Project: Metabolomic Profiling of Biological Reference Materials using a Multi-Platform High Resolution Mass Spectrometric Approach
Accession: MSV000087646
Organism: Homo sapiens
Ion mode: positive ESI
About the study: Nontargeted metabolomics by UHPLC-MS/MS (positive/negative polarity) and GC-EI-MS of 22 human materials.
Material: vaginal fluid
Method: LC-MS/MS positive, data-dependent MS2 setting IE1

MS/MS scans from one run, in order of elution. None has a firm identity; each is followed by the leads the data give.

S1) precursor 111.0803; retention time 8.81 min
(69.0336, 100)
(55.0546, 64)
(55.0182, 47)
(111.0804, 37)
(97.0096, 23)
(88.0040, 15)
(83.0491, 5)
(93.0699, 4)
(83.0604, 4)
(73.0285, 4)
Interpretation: Best ion formula, uncertain: C7H11O+. Estimated probability 0.86.
Fragment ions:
- m/z 55.0182 C3H3O+ loss of C4H8
- m/z 55.0546 C4H7+ loss of C3H4O
- m/z 69.0336 C4H5O+ loss of C3H6
- m/z 83.0491 C5H7O+ loss of C2H4
- m/z 93.0699 C7H9+ loss of H2O
- m/z 111.0804 C7H11O+ precursor

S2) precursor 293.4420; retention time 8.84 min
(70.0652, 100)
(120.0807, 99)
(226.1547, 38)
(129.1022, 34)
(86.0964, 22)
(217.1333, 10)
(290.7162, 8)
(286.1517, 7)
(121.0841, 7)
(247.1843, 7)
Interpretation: By mass alone: 86.0964 C5H12N+, 70.0652 C4H8N+. Formula: undetermined. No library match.

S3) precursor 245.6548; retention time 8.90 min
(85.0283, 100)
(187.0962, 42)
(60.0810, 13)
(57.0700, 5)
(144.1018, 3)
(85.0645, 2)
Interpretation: Formula: undetermined. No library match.

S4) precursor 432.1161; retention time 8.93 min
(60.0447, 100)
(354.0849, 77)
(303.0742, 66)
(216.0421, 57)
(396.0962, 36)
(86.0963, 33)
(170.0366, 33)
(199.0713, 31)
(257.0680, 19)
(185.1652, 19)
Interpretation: Precursor loses 2 H2O to 396.0962, C5H7NO3 to 303.0742. Formula candidates: C17H23ClN3O8+ (score 0.51, explains 100%); C21H19N3NaO6+ (score 0.11, explains 92%). Top candidate: [M+H]+ of C17H22ClN3O8. Under C17H23ClN3O8+: main product ions: 396.0962 C17H19ClN3O6+, 354.0849 C15H17ClN3O5+, 303.0742 C12H16ClN2O5+, 257.0680 C11H14ClN2O3+, 216.0421 C9H11ClNO3+, 199.0713 C8H11N2O4+, 170.0366 C8H9ClNO+, 86.0963 C5H12N+, 60.0447 C2H6NO+. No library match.

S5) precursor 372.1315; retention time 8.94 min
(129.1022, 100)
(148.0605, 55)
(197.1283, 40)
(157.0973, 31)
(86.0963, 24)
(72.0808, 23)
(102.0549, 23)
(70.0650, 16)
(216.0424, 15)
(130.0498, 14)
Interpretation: Likely formula C16H22ClN3O5 ([M+H]+, ion C16H23ClN3O5+). Estimated probability 0.81.
Candidates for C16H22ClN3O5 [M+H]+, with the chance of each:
- CC(C)C(NC(=O)CN)C(=O)NC(Cc1ccc(O)c(Cl)c1)C(=O)O (in silico) (0.17)
- CC(C)C(N)C(=O)NCC(=O)NC(Cc1ccc(O)c(Cl)c1)C(=O)O (in silico) (0.03)
- other (0.80)
Fragment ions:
- m/z 70.0650 C4H8N+
- m/z 72.0808 C4H10N+
- m/z 86.0963 C5H12N+
- m/z 102.0549 C4H8NO2+
- m/z 129.1022 C6H13N2O+
- m/z 130.0498 C5H8NO3+
- m/z 148.0605 C5H10NO4+
- m/z 157.0973 C7H13N2O2+
- m/z 197.1283 C10H17N2O2+
- m/z 216.0424 C9H11ClNO3+

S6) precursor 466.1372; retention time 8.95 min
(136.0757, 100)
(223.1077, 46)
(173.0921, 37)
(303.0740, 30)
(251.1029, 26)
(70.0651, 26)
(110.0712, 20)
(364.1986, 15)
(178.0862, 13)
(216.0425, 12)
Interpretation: Likely formula C21H24ClN3O7 ([M+H]+, ion C21H25ClN3O7+). Estimated probability 0.72.
Fragment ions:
- m/z 70.0651 C4H8N+
- m/z 110.0712 C5H8N3+
- m/z 136.0757 C8H10NO+
- m/z 173.0921 C7H13N2O3+
- m/z 178.0862 C10H12NO2+
- m/z 216.0425 C9H11ClNO3+
- m/z 223.1077 C11H15N2O3+
- m/z 251.1029 C12H15N2O4+
- m/z 303.0740 C12H16ClN2O5+

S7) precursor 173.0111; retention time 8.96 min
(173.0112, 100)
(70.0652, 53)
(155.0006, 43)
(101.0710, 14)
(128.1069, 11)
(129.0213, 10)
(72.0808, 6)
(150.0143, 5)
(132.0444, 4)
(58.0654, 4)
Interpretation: Best ion formula, uncertain: C6H6ClN2O2+.

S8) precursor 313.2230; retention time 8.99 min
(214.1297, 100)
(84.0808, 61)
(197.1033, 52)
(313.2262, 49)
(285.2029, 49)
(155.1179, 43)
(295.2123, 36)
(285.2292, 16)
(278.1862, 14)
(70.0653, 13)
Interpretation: Precursor loses H2O to 295.2123, CO to 285.2292, H2O + NH3 to 278.1862. By mass alone: 155.1179 C8H15N2O+, 84.0808 C5H10N+, 70.0653 C4H8N+. Formula: undetermined. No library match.

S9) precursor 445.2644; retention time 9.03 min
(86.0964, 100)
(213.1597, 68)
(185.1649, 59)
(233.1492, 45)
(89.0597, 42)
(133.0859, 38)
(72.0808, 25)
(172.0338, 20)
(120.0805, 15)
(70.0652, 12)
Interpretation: Likely formula C20H36N4O7 ([M+H]+, ion C20H37N4O7+). This scan alone may not settle the call. Estimated probability 0.84.
Fragment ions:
- m/z 70.0652 C4H8N+
- m/z 72.0808 C4H10N+
- m/z 86.0964 C5H12N+
- m/z 89.0597 C4H9O2+
- m/z 120.0805 C8H10N+
- m/z 133.0859 C6H13O3+
- m/z 185.1649 C10H21N2O+
- m/z 213.1597 C11H21N2O2+
- m/z 233.1492 C10H21N2O4+

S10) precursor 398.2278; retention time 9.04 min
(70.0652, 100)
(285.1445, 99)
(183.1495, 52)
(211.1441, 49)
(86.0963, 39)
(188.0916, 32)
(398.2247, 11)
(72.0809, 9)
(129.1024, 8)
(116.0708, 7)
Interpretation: Best ion formula, uncertain: C19H32N3O6+. Estimated probability 0.62.
Fragment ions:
- m/z 70.0652 C4H8N+
- m/z 72.0809 C4H10N+
- m/z 86.0963 C5H12N+
- m/z 116.0708 C5H10NO2+
- m/z 129.1024 C6H13N2O+
- m/z 183.1495 C10H19N2O+
- m/z 188.0916 C8H14NO4+
- m/z 211.1441 C11H19N2O2+
- m/z 285.1445 C13H21N2O5+
- m/z 398.2247 C19H32N3O6+ precursor

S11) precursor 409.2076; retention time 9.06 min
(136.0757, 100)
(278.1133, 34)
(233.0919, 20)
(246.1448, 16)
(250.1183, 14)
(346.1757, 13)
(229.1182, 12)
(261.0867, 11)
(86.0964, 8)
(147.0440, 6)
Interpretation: [M+H]+ of C19H28N4O6; a weak lead is Tyr-Leu-Asn, CC(C)CC(NC(=O)C(N)Cc1ccc(O)cc1)C(=O)NC(CC(N)=O)C(=O)O or something close to it. Estimated probability 0.52.
Fragment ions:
- m/z 86.0964 C5H12N+
- m/z 136.0757 C8H10NO+
- m/z 147.0440 C9H7O2+
- m/z 229.1182 C10H17N2O4+
- m/z 233.0919 C12H13N2O3+
- m/z 246.1448 C10H20N3O4+
- m/z 250.1183 C12H16N3O3+
- m/z 261.0867 C13H13N2O4+
- m/z 278.1133 C13H16N3O4+
- m/z 346.1757 C18H24N3O4+ loss of CH5NO2

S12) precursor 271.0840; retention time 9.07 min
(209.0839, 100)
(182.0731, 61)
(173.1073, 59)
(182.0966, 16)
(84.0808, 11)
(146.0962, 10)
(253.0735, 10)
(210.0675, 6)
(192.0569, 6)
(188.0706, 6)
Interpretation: Best ion formula, uncertain: C12H16ClN2O3+. Estimated probability 0.77.
Fragment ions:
- m/z 84.0808 C5H10N+
- m/z 146.0962 C10H12N+
- m/z 173.1073 C11H13N2+ loss of CH3ClO3
- m/z 182.0731 C10H13ClN+ loss of C2H3NO3
- m/z 188.0706 C11H10NO2+ loss of CH6ClNO
- m/z 192.0569 C11H11ClN+ loss of CH5NO3
- m/z 209.0839 C11H14ClN2+ loss of CH2O3
- m/z 210.0675 C11H13ClNO+ loss of CH3NO2
- m/z 253.0735 C12H14ClN2O2+ loss of H2O

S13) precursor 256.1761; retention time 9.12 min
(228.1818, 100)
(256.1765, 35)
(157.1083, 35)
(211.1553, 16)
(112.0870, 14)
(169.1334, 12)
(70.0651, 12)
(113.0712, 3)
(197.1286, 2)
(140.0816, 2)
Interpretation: Best ion formula, uncertain: C11H22N5O2+. Class: Carboxylic acids and derivatives. Estimated probability 0.66.
Fragment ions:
- m/z 70.0651 C4H8N+
- m/z 112.0870 C5H10N3+
- m/z 157.1083 C6H13N4O+ loss of C5H9NO
- m/z 169.1334 C9H17N2O+ loss of C2H5N3O
- m/z 211.1553 C10H19N4O+ loss of CH3NO
- m/z 228.1818 C10H22N5O+ loss of CO
- m/z 256.1765 C11H22N5O2+ precursor

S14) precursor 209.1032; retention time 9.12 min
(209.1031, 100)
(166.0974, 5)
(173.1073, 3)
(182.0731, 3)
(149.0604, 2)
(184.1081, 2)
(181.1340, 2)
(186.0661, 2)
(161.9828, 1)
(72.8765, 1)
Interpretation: Best ion formula, uncertain: C9H13N4O2+.

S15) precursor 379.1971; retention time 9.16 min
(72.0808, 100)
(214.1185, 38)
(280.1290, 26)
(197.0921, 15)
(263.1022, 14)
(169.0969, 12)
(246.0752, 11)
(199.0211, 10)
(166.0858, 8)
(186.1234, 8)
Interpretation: [M+H]+ of C18H26N4O5; probably Val-Asn-Phe, CC(C)C(N)C(=O)NC(CC(N)=O)C(=O)NC(Cc1ccccc1)C(=O)O or a near isomer. Class: Polypeptides. Estimated probability 0.75.
Candidates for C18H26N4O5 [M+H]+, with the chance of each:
- Val-Asn-Phe, CC(C)C(N)C(=O)NC(CC(N)=O)C(=O)NC(Cc1ccccc1)C(=O)O (0.75)
- other (0.25)
Fragment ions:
- m/z 72.0808 C4H10N+
- m/z 166.0858 C9H12NO2+
- m/z 169.0969 C8H13N2O2+
- m/z 186.1234 C8H16N3O2+
- m/z 197.0921 C9H13N2O3+
- m/z 214.1185 C9H16N3O3+
- m/z 246.0752 C13H12NO4+
- m/z 263.1022 C13H15N2O4+
- m/z 280.1290 C13H18N3O4+ loss of C5H9NO

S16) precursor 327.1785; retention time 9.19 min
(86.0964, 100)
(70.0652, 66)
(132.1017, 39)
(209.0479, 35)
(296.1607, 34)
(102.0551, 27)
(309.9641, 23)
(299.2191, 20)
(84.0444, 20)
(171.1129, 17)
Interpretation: By mass alone: 171.1129 C8H15N2O2+, 132.1017 C6H14NO2+, 102.0551 C4H8NO2+, 86.0964 C5H12N+, 84.0444 C4H6NO+, 70.0652 C4H8N+. Formula: undetermined. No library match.

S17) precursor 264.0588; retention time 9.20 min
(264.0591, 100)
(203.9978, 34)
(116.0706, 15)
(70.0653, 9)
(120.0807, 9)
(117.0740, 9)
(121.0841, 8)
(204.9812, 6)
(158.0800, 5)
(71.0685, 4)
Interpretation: By mass alone: 116.0706 C5H10NO2+, 70.0653 C4H8N+. Formula: undetermined. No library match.

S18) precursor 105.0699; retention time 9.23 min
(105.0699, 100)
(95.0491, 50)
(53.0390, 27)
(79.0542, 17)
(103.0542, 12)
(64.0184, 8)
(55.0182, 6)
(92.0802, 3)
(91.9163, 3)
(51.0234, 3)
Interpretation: The ion is C8H9+.

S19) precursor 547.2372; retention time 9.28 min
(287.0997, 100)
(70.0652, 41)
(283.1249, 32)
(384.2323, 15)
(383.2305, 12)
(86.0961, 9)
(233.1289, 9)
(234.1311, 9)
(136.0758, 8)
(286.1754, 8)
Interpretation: By mass alone: 136.0758 C8H10NO+, 86.0961 C5H12N+, 70.0652 C4H8N+. Formula: undetermined. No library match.

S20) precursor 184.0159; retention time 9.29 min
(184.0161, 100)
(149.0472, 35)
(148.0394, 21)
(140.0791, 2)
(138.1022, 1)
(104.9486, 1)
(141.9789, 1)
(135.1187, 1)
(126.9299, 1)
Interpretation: Likely formula C8H6ClNO2 ([M+H]+, ion C8H7ClNO2+). Estimated probability 0.88.
Fragment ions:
- m/z 148.0394 C8H6NO2+ loss of HCl
- m/z 149.0472 C8H7NO2+•
- m/z 184.0161 C8H7ClNO2+ precursor

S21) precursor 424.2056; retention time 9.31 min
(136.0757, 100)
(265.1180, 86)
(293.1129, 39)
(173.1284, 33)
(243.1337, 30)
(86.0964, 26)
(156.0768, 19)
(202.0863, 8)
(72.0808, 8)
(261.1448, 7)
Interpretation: [M+H]+ of C20H29N3O7; a weak lead is Tyr-Glu-Ile, CCC(C)C(NC(=O)C(CCC(=O)O)NC(=O)C(N)Cc1ccc(O)cc1)C(=O)O or something close to it. Estimated probability 0.52.
Candidates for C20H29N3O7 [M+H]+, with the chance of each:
- Tyr-Glu-Ile, CCC(C)C(NC(=O)C(CCC(=O)O)NC(=O)C(N)Cc1ccc(O)cc1)C(=O)O (0.05)
- Tyr-Glu-Leu, CC(C)CC(NC(=O)C(CCC(=O)O)NC(=O)C(N)Cc1ccc(O)cc1)C(=O)O (0.05)
- other (0.90)
Fragment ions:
- m/z 72.0808 C4H10N+
- m/z 86.0964 C5H12N+
- m/z 136.0757 C8H10NO+
- m/z 156.0768 C6H10N3O2+
- m/z 173.1284 C8H17N2O2+
- m/z 202.0863 C12H12NO2+
- m/z 243.1337 C11H19N2O4+
- m/z 261.1448 C11H21N2O5+
- m/z 265.1180 C13H17N2O4+
- m/z 293.1129 C14H17N2O5+

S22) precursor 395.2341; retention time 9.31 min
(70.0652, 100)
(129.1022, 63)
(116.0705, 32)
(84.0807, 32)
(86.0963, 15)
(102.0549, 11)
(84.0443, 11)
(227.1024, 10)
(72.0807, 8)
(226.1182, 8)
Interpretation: By mass alone: 129.1022 C6H13N2O+, 116.0705 C5H10NO2+, 102.0549 C4H8NO2+, 86.0963 C5H12N+, 84.0807 C5H10N+, 84.0443 C4H6NO+, 72.0807 C4H10N+, 70.0652 C4H8N+. Formula: undetermined. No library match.

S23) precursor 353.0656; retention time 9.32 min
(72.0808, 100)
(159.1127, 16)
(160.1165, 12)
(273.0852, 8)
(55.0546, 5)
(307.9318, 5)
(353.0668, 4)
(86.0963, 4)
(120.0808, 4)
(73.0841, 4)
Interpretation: By mass alone: 159.1127 C7H15N2O2+, 72.0808 C4H10N+, 55.0546 C4H7+. Formula: undetermined. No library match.

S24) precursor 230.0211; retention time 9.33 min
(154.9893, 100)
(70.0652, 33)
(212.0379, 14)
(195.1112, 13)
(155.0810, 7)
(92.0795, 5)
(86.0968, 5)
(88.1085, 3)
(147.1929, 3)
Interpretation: Best ion formula, uncertain: C9H9ClNO4+. Estimated probability 0.78.
Fragment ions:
- m/z 154.9893 C7H4ClO2+ loss of C2H5NO2

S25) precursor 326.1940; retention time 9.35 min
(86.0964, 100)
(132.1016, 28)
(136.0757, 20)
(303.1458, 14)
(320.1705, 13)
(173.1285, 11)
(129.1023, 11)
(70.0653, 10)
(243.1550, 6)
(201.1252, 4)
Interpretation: Tentatively the lipid CAR 8:0;O (C15H29NO5, [M+Na]+). Another ion of the same compound would help confirm this. Estimated probability 0.54.
Fragment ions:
- m/z 70.0653 C4H8N+
- m/z 86.0964 C5H12N+
- m/z 132.1016 C6H14NO2+
- m/z 136.0757 C8H10NO+

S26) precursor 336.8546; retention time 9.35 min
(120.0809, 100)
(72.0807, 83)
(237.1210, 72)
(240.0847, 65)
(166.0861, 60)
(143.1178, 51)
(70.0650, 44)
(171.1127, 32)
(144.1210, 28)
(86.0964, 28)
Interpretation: By mass alone: 120.0809 C8H10N+, 86.0964 C5H12N+, 72.0807 C4H10N+, 70.0650 C4H8N+. Formula: undetermined. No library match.

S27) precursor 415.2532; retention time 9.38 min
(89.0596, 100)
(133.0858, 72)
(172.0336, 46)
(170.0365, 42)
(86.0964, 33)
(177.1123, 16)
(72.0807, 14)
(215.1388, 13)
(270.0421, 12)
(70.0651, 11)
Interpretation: By mass alone: 133.0858 C6H13O3+, 89.0596 C4H9O2+, 86.0964 C5H12N+, 72.0807 C4H10N+, 70.0651 C4H8N+. Formula: undetermined. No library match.

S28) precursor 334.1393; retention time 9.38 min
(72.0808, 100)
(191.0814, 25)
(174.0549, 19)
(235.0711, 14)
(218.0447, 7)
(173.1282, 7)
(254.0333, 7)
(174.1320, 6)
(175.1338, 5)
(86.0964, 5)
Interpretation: Best ion formula, uncertain: C16H20N3O5+. Estimated probability 0.59.
Fragment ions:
- m/z 72.0808 C4H10N+
- m/z 86.0964 C5H12N+
- m/z 174.0549 C10H8NO2+
- m/z 191.0814 C10H11N2O2+
- m/z 218.0447 C11H8NO4+
- m/z 235.0711 C11H11N2O4+ loss of C5H9NO

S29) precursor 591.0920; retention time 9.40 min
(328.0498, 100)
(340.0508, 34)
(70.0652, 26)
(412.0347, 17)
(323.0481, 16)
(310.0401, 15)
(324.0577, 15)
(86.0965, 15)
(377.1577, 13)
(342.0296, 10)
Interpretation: By mass alone: 86.0965 C5H12N+, 70.0652 C4H8N+. Formula: undetermined. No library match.

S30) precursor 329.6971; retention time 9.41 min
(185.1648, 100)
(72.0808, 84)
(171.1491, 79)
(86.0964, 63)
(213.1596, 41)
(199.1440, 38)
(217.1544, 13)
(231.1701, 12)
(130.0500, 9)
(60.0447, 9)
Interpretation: By mass alone: 86.0964 C5H12N+, 72.0808 C4H10N+, 60.0447 C2H6NO+. Formula: undetermined. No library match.
